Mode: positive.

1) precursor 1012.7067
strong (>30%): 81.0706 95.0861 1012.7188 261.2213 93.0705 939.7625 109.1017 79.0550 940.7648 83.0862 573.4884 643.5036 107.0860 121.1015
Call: Small ions: 121.1015 C9H13+, 109.1017 C8H13+, 107.0860 C8H11+, 95.0861 C7H11+, 93.0705 C7H9+, 83.0862 C6H11+, 81.0706 C6H9+, 79.0550 C6H7+. It comes off at 725 s.

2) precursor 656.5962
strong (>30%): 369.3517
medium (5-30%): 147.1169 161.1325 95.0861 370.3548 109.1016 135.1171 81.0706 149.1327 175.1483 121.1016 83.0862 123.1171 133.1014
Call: Likely formula C43H74O3 ([M+NH4]+, ion C43H78NO3+). Likely class: Steroids and steroid derivatives. A better scan would help confirm this. Confidence 0.78. It comes off at 726 s.
Peaks:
- 369.3517 C27H45+
- 175.1483 C13H19+
- 161.1325 C12H17+
- 149.1327 C11H17+
- 147.1169 C11H15+
- 135.1171 C10H15+
- 133.1014 C10H13+
- 123.1171 C9H15+
- 121.1016 C9H13+
- 109.1016 C8H13+
- 95.0861 C7H11+
- 83.0862 C6H11+
- 81.0706 C6H9+
Ranked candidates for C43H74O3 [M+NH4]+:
- CCCCCCC=CCCCCCCCC(=O)OC1CC(O)CC2=CCC3C4CCC(C(C)CCCC(C)C)C4(C)CCC3C21C, p=0.11
- CCCCCCC=CCCCCCCCC(=O)OC1CCC2(C)C3CCC4(C)C(C(C)CCCC(C)C)CCC4C3CC3OC32C1 (in silico), p=0.07
- not listed, p=0.82

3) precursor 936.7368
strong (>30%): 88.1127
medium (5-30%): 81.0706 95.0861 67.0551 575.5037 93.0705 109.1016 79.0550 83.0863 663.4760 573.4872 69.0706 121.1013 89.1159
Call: Small ions: 121.1013 C9H13+, 109.1016 C8H13+, 95.0861 C7H11+, 93.0705 C7H9+, 88.1127 C5H14N+, 83.0863 C6H11+, 81.0706 C6H9+, 79.0550 C6H7+, 69.0706 C5H9+, 67.0551 C5H7+. It comes off at 726 s.

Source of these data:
Organism: Homo sapiens
Run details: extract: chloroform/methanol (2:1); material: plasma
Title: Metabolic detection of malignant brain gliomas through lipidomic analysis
